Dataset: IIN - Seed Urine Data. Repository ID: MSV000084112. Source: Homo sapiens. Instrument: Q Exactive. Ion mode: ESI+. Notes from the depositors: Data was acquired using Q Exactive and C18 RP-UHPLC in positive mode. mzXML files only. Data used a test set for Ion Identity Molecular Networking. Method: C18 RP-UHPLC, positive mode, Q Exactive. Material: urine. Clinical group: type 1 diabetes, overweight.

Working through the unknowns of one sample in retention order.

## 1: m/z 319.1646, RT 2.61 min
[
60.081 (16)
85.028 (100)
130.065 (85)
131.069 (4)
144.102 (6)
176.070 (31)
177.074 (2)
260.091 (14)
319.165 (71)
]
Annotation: Tentatively C[N+](C)(C)CC(CC(=O)[O-])OC(=O)Cc1c[nH]c2ccccc12 (C17H22N2O4, [M+H]+). Class: Indoles and derivatives. Estimated probability 0.63.
Peak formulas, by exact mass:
  60.081 = C3H10N+
  85.028 = C4H5O2+
  130.065 = C9H8N+
  144.102 = C7H14NO2+
  176.070 = C10H10NO2+
  260.091 = C14H14NO4+
  319.165 = precursor
Candidates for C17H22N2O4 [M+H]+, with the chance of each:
  C[N+](C)(C)CC(CC(=O)[O-])OC(=O)Cc1c[nH]c2ccccc12 63%
  none of these 37%

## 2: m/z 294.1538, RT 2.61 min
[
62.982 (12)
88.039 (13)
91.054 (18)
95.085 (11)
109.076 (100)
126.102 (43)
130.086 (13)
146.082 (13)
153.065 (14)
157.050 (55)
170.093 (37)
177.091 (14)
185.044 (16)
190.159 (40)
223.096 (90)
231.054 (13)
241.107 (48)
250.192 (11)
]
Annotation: Tentative composition C12H24NO7+. This spectrum alone may not be enough to confirm it. Estimated probability 0.50.
Peak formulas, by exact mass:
  91.054 = C7H7+
  95.085 = C7H11+
  157.050 = C7H9O4+
  177.091 = C11H13O2+
  223.096 = C12H15O4+
  241.107 = C12H17O5+
Candidates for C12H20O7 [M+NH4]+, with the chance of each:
  Triethyl citrate, CCOC(=O)CC(O)(CC(=O)OCC)C(=O)OCC 42%
  none of these 58%

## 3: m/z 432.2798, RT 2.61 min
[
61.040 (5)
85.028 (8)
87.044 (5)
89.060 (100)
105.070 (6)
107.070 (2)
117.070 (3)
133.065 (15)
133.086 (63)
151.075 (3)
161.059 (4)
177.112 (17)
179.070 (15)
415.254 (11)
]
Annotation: Likely Nonaethylene glycol, OCCOCCOCCOCCOCCOCCOCCOCCOCCO (C18H38O10, [M+NH4]+). Class: Organooxygen compounds. Estimated probability 0.76.
Peak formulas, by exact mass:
  85.028 = C4H5O2+
  87.044 = C4H7O2+
  89.060 = C4H9O2+ (*CCOCCO)
  105.070 = C8H9+
  133.065 = C9H9O+
  133.086 = C6H13O3+ (*CCOCCOCCO)
  177.112 = C8H17O4+ (*CCOCCOCCOCCO)
  179.070 = C10H11O3+
  415.254 = C18H39O10+
Candidates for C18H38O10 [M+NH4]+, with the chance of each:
  Nonaethylene glycol, OCCOCCOCCOCCOCCOCCOCCOCCOCCO 76%
  none of these 24%

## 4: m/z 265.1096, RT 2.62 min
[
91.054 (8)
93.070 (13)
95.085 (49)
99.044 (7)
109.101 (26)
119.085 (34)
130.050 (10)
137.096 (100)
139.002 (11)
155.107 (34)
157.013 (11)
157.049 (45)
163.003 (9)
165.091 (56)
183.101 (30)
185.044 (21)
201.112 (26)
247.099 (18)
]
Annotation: Neutral losses: H2O to 247.099. Candidate ion formulas, none certain: C11H21O5S+, score 0.86; C14H18ClN2O+, score 0.13. Top candidate: [M+H]+ of C11H20O5S. Under C11H21O5S+: fragment formulas: 247.099 C11H19O4S+, 201.112 C10H17O4+, 183.101 C10H15O3+, 165.091 C10H13O2+, 157.049 C7H9O4+, 155.107 C9H15O2+, 137.096 C9H13O+, 119.085 C9H11+, 109.101 C8H13+, 99.044 C5H7O2+, 95.085 C7H11+, 93.070 C7H9+, 91.054 C7H7+.

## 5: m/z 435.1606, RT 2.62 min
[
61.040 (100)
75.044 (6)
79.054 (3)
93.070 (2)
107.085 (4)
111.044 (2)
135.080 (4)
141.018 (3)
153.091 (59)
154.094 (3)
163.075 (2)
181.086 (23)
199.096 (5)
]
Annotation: Candidate ion formulas, none certain: C17H27N2O11+, score 0.85. Top candidate: [M+H]+ of C17H26N2O11. Under C17H27N2O11+: main product ions: 199.096 C10H15O4+, 181.086 C10H13O3+, 153.091 C9H13O2+, 135.080 C9H11O+, 107.085 C8H11+, 75.044 C3H7O2+.

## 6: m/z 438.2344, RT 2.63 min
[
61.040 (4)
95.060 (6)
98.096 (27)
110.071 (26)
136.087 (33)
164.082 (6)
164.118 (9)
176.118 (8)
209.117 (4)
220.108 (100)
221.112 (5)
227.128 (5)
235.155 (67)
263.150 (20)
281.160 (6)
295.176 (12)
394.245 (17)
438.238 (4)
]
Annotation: Neutral losses: CO2 to 394.245, C8H13NO5 to 235.155. Fragments with one fitting formula: 164.118 C9H14N3+, 136.087 C7H10N3+, 110.071 C5H8N3+, 98.096 C6H12N+, 95.060 C5H7N2+. Commonly read as 110.071 (histidine immonium), though other structures fit. Candidate ion formulas, none certain: C20H32N5O6+, score 0.26.

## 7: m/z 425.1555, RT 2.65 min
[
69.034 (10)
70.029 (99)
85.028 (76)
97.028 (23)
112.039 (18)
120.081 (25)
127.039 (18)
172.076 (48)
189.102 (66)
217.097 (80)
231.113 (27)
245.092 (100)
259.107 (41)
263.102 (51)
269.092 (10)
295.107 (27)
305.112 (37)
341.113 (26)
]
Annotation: Likely formula C19H24N2O9 ([M+H]+, ion C19H25N2O9+). Estimated probability 0.89.
Peak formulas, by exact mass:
  69.034 = C4H5O+
  70.029 = C3H4NO+
  85.028 = C4H5O2+
  97.028 = C5H5O2+
  112.039 = C5H6NO2+
  120.081 = C8H10N+
  127.039 = C6H7O3+
  172.076 = C11H10NO+
  189.102 = C11H13N2O+
  217.097 = C12H13N2O2+
  231.113 = C13H15N2O2+
  245.092 = C13H13N2O3+
  259.107 = C14H15N2O3+
  263.102 = C13H15N2O4+
  295.107 = C17H15N2O3+
  305.112 = C15H17N2O5+
  341.113 = C18H17N2O5+

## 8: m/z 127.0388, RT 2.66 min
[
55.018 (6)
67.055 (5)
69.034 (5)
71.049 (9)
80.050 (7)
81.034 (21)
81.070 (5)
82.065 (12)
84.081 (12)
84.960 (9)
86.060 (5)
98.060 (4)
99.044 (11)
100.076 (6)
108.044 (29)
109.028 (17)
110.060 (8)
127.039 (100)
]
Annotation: Neutral losses: H2O to 109.028, CO to 99.044, CH2O2 to 81.034. Fragments with one fitting formula: 109.028 C6H5O2+, 99.044 C5H7O2+, 81.034 C5H5O+, 71.049 C4H7O+, 69.034 C4H5O+, 67.055 C5H7+, 55.018 C3H3O+.

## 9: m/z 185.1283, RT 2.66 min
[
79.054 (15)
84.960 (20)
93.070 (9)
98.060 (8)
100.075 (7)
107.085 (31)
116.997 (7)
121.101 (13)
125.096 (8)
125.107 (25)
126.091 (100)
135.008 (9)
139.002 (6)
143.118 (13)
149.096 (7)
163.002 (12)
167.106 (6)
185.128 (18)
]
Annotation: Tentatively N-[3-(2-oxopyrrolidin-1-yl)propyl]acetamide, CC(=O)NCCCN1CCCC1=O or a related isomer (C9H16N2O2, [M+H]+). Estimated probability 0.50.
Peak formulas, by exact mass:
  79.054 = C6H7+
  93.070 = C7H9+
  98.060 = C5H8NO+
  100.075 = C5H10NO+
  107.085 = C8H11+
  125.096 = C8H13O+
  125.107 = C7H13N2+
  126.091 = C7H12NO+
  143.118 = C7H15N2O+
  185.128 = precursor
Candidates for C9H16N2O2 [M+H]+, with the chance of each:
  N-[3-(2-oxopyrrolidin-1-yl)propyl]acetamide, CC(=O)NCCCN1CCCC1=O 29%
  none of these 71%

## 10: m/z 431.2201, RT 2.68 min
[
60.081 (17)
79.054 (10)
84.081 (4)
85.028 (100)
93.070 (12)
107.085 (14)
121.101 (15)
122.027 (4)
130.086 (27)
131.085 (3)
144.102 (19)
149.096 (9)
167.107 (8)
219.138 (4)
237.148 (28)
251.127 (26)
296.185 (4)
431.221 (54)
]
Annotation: Tentative composition C20H35N2O6S+. Estimated probability 0.59.
Peak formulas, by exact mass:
  60.081 = C3H10N+
  79.054 = C6H7+
  84.081 = C5H10N+
  85.028 = C4H5O2+
  93.070 = C7H9+
  107.085 = C8H11+
  121.101 = C9H13+
  122.027 = C3H8NO2S+
  130.086 = C6H12NO2+
  144.102 = C7H14NO2+
  149.096 = C10H13O+
  167.107 = C10H15O2+
  237.148 = C14H21O3+
  251.127 = C14H19O4+
  296.185 = C16H26NO4+
  431.221 = precursor

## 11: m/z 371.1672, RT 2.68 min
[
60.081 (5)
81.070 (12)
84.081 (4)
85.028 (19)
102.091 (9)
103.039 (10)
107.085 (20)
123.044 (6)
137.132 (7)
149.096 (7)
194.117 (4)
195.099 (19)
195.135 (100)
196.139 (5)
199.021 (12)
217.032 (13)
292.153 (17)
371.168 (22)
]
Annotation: Tentative composition C16H28NaO8+. A better scan would help confirm this. Estimated probability 0.68.
Peak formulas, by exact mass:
  81.070 = C6H9+
  85.028 = C4H5O2+
  103.039 = C4H7O3+
  107.085 = C8H11+
  123.044 = C7H7O2+
  137.132 = C10H17+
  149.096 = C10H13O+
  195.099 = C9H16NaO3+
  195.135 = C10H20NaO2+
  199.021 = C6H8NaO6+
  217.032 = C6H10NaO7+
  371.168 = precursor

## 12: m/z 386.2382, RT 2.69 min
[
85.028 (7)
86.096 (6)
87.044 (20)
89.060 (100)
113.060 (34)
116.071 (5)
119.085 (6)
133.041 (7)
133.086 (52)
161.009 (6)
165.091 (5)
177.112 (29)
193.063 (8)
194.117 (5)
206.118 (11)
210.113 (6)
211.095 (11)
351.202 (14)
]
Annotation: Likely formula C16H32O9 ([M+NH4]+, ion C16H36NO9+). Estimated probability 0.80.
Peak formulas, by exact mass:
  85.028 = C4H5O2+
  87.044 = C4H7O2+
  89.060 = C4H9O2+
  113.060 = C6H9O2+
  119.085 = C9H11+
  133.086 = C6H13O3+
  161.009 = C5H5O6+
  165.091 = C10H13O2+
  177.112 = C8H17O4+
  194.117 = C11H16NO2+
  206.118 = C12H16NO2+
  210.113 = C11H16NO3+
  351.202 = C16H31O8+

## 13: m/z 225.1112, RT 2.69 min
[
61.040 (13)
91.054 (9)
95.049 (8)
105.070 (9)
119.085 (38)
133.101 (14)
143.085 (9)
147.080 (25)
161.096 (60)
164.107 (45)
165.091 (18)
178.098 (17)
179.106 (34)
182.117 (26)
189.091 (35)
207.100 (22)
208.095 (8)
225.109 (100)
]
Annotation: Neutral losses: H2O to 207.100, 2 H2O to 189.091, CH2O2 to 179.106, CH2O2 + H2O to 161.096. Fragments with one fitting formula: 164.107 C10H14NO+, 133.101 C10H13+, 119.085 C9H11+, 105.070 C8H9+, 95.049 C6H7O+, 91.054 C7H7+. Commonly read as 91.054 (benzyl or tropylium), though other structures fit.

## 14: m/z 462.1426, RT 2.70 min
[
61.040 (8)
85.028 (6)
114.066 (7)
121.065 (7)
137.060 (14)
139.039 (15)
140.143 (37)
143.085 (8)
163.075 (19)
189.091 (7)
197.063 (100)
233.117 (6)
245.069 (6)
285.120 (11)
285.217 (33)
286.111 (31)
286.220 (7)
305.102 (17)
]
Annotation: Neutral losses: C6H8O6 to 286.111. Fragments with one fitting formula: 143.085 C11H11+, 140.143 C9H18N+, 139.039 C7H7O3+, 137.060 C8H9O2+, 121.065 C8H9O+, 114.066 C4H8N3O+, 85.028 C4H5O2+.

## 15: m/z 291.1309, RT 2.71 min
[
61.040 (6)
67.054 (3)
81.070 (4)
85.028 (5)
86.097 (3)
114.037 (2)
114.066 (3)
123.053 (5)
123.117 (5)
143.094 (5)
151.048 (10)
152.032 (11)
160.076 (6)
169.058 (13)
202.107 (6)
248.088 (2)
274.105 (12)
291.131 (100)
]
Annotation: Likely formula C13H20N2O4 ([M+Na]+, ion C13H20N2NaO4+). Class: Carboxylic acids and derivatives. Estimated probability 0.89.
Peak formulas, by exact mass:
  67.054 = C5H7+
  81.070 = C6H9+
  85.028 = C4H5O2+
  86.097 = C5H12N+
  123.053 = C4H8N2NaO+
  123.117 = C9H15+
  151.048 = C5H8N2NaO2+
  152.032 = C5H7NNaO3+
  160.076 = C10H10NO+
  169.058 = C5H10N2NaO3+
  202.107 = C9H16NO4+
  274.105 = C13H17NNaO4+
  291.131 = precursor

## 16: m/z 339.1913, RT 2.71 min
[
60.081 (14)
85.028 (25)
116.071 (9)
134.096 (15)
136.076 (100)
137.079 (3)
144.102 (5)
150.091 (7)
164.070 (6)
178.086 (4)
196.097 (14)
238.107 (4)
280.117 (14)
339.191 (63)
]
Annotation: Neutral losses: C3H9N to 280.117. Candidate ion formulas, none certain: C17H27N2O5+, score 0.63. Under C17H27N2O5+: assigned ions: 280.117 C14H18NO5+, 196.097 C10H14NO3+, 164.070 C9H10NO2+, 150.091 C9H12NO+, 144.102 C7H14NO2+, 136.076 C8H10NO+, 134.096 C9H12N+, 116.071 C5H10NO2+, 85.028 C4H5O2+, 60.081 C3H10N+.

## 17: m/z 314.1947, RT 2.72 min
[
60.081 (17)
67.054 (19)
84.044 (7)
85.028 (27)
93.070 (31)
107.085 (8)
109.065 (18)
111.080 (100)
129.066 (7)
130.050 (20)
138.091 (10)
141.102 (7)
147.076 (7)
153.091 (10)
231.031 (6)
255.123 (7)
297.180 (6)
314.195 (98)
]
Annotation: Tentative composition C16H28NO5+. Estimated probability 0.64.
Peak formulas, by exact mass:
  60.081 = C3H10N+
  67.054 = C5H7+
  84.044 = C4H6NO+
  85.028 = C4H5O2+
  93.070 = C7H9+
  107.085 = C8H11+
  109.065 = C7H9O+
  111.080 = C7H11O+
  130.050 = C5H8NO3+
  138.091 = C8H12NO+
  153.091 = C9H13O2+
  255.123 = C13H19O5+
  314.195 = precursor

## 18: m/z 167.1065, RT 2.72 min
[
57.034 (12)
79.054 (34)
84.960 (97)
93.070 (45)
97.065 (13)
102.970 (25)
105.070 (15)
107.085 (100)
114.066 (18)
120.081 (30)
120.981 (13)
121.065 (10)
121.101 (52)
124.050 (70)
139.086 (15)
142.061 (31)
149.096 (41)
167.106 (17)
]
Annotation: Neutral losses: H2O to 149.096, CH2O2 to 121.101, C2H6O to 121.065, C2H4O2 to 107.085. Fragments with one fitting formula: 149.096 C10H13O+, 139.086 C7H11N2O+, 124.050 C5H6N3O+, 121.101 C9H13+, 121.065 C8H9O+, 120.081 C8H10N+, 114.066 C4H8N3O+, 107.085 C8H11+, 105.070 C8H9+, 97.065 C6H9O+, 93.070 C7H9+, 79.054 C6H7+, 57.034 C3H5O+. Commonly read as 120.081 (phenylalanine immonium), though other structures fit.

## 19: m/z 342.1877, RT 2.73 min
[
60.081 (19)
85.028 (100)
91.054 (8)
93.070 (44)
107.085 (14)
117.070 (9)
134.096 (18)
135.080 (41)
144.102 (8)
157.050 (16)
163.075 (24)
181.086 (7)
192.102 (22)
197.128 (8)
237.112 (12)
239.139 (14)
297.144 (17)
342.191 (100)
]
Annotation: Likely formula C17H27NO6 ([M+H]+, ion C17H28NO6+). Estimated probability 0.72.
Peak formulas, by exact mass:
  60.081 = C3H10N+
  85.028 = C4H5O2+
  91.054 = C7H7+
  93.070 = C7H9+
  107.085 = C8H11+
  117.070 = C9H9+
  134.096 = C9H12N+
  135.080 = C9H11O+
  144.102 = C7H14NO2+
  157.050 = C7H9O4+
  163.075 = C10H11O2+
  181.086 = C10H13O3+
  192.102 = C11H14NO2+
  237.112 = C13H17O4+
  342.191 = precursor

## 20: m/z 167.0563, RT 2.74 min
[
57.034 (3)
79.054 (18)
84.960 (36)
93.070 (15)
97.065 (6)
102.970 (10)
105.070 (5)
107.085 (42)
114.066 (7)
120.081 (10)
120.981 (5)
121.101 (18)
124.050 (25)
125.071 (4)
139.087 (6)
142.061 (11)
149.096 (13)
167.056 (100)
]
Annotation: Likely formula C6H6N4O2 ([M+H]+, ion C6H7N4O2+). Some main peaks are unassigned, so the spectrum may be mixed.

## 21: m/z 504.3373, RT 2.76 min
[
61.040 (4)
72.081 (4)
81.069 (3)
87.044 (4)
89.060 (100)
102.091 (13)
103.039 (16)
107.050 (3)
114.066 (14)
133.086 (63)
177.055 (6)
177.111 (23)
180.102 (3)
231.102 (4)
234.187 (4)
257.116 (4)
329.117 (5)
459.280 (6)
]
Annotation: Tentatively CCOCCOCCOCCOCCOCCOCCOCCOCCOCCOCCO (C22H46O11, [M+NH4]+). Class: Organooxygen compounds. Estimated probability 0.60.
Peak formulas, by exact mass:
  89.060 = C4H9O2+
  103.039 = C4H7O3+
  133.086 = C6H13O3+
  177.055 = C10H9O3+
  177.111 = C8H17O4+
  231.102 = C14H15O3+
  459.280 = C20H43O11+
Candidates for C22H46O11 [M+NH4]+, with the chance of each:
  CCOCCOCCOCCOCCOCCOCCOCCOCCOCCOCCO 60%
  OCCOCCOCCOCCOCCCCOCCOCCOCCOCCOCCO 3%
  none of these 37%

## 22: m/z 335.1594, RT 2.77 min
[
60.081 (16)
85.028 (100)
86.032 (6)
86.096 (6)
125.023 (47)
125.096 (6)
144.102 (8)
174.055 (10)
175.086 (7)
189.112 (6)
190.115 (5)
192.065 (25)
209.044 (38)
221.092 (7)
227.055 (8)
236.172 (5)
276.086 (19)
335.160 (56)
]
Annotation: Likely formula C17H22N2O5 ([M+H]+, ion C17H23N2O5+). Estimated probability 0.74.
Peak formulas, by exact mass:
  60.081 = C3H10N+
  85.028 = C4H5O2+
  86.096 = C5H12N+
  125.023 = C6H5O3+
  125.096 = C8H13O+
  144.102 = C7H14NO2+
  174.055 = C10H8NO2+
  175.086 = C10H11N2O+
  189.112 = C9H17O4+
  192.065 = C10H10NO3+
  209.044 = C10H9O5+
  221.092 = C11H13N2O3+
  276.086 = C14H14NO5+
  335.160 = precursor

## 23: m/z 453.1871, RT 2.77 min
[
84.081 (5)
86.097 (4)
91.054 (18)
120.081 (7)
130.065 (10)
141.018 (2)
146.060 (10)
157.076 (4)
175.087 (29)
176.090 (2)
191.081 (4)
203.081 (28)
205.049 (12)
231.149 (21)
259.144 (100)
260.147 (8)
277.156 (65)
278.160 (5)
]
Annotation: Tentative composition C21H29N2O9+. Estimated probability 0.54.
Peak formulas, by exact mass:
  84.081 = C5H10N+
  91.054 = C7H7+
  120.081 = C8H10N+
  130.065 = C9H8N+
  146.060 = C9H8NO+
  175.087 = C10H11N2O+
  203.081 = C11H11N2O2+
  205.049 = C11H9O4+
  231.149 = C14H19N2O+
  259.144 = C15H19N2O2+

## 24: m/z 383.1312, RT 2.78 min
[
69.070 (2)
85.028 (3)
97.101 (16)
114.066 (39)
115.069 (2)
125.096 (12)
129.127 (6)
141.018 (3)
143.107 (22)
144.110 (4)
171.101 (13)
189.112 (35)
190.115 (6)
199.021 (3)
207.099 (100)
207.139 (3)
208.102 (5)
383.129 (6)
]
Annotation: Likely formula C16H24O9 ([M+Na]+, ion C16H24NaO9+). Estimated probability 0.76.
Peak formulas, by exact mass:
  97.101 = C7H13+
  125.096 = C8H13O+
  129.127 = C8H17O+
  143.107 = C8H15O2+
  171.101 = C9H15O3+
  189.112 = C9H17O4+
  207.099 = C10H16NaO3+
  383.129 = precursor

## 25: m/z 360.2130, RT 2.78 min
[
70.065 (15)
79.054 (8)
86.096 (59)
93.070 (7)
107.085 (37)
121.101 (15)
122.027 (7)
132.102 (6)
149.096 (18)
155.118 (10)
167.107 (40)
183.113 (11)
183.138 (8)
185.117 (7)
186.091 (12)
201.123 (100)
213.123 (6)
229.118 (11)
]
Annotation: Tentatively Asp-Ile-Ile, CCC(C)C(NC(=O)C(NC(=O)C(N)CC(=O)O)C(C)CC)C(=O)O or a related isomer (C16H29N3O6, [M+H]+). Estimated probability 0.51.
Peak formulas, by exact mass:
  70.065 = C4H8N+
  79.054 = C6H7+
  86.096 = C5H12N+
  93.070 = C7H9+
  107.085 = C8H11+
  121.101 = C9H13+
  132.102 = C6H14NO2+
  149.096 = C10H13O+
  155.118 = C8H15N2O+
  167.107 = C10H15O2+
  183.113 = C9H15N2O2+
  183.138 = C11H19O2+
  185.117 = C10H17O3+
  186.091 = C12H12NO+
  201.123 = C9H17N2O3+
  213.123 = C10H17N2O3+
  229.118 = C10H17N2O4+
